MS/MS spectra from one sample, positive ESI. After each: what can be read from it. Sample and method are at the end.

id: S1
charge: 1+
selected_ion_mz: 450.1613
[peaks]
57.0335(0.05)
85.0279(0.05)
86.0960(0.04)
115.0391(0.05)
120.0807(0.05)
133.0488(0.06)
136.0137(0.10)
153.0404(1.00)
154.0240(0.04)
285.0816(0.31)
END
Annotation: By mass alone: 120.0807 C8H10N+, 115.0391 C5H7O3+. No formula scored well. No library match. Elutes at 1.2 min.

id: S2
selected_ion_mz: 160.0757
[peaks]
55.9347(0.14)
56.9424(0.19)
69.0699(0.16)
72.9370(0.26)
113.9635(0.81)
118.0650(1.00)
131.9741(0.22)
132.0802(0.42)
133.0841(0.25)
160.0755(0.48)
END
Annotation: Likely Indole-3-acetaldehyde, O=CCc1c[nH]c2ccccc12 (C10H9NO, [M+H]+). Elutes at 3.0 min.

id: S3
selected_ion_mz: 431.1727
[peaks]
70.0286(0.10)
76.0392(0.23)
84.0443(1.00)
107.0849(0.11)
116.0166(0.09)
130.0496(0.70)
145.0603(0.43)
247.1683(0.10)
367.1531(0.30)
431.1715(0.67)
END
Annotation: By mass alone: 145.0603 C5H9N2O3+, 130.0496 C5H8NO3+, 107.0849 C8H11+, 84.0443 C4H6NO+, 76.0392 C2H6NO2+, 70.0286 C3H4NO+. No formula scored well. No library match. Elutes at 4.9 min.

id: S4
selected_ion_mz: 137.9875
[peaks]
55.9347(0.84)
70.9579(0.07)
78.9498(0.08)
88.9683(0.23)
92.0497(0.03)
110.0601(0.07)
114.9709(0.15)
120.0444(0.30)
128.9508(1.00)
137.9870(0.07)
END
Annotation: Likely inorganic or metal-containing ion. Estimated probability 0.80. Elutes at 4.6 min.

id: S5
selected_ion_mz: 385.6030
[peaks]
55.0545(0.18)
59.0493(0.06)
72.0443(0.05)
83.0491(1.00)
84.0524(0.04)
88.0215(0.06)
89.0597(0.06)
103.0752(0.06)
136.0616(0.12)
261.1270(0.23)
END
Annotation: By mass alone: 136.0616 C5H6N5+, 103.0752 C5H11O2+, 89.0597 C4H9O2+, 83.0491 C5H7O+, 59.0493 C3H7O+, 55.0545 C4H7+. No formula scored well. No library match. Elutes at 4.2 min.

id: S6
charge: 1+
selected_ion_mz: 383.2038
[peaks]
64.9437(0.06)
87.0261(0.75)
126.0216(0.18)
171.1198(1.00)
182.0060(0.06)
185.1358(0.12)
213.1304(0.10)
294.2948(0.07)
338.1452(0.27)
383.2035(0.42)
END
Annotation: Losses from the precursor: C2H7N to 338.1452. Ranked ion formulas (unconfirmed): C24H31O2S+ 0.28. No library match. Elutes at 5.7 min.

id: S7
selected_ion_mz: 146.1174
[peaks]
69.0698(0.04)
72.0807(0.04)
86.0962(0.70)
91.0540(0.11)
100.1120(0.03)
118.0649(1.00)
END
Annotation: Ion formula C7H16NO2+; adduct and structure open. Some main peaks are unassigned, so the spectrum may be mixed. Elutes at 3.0 min.

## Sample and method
Organism: Mus musculus
Acquired on: Q Exactive
Study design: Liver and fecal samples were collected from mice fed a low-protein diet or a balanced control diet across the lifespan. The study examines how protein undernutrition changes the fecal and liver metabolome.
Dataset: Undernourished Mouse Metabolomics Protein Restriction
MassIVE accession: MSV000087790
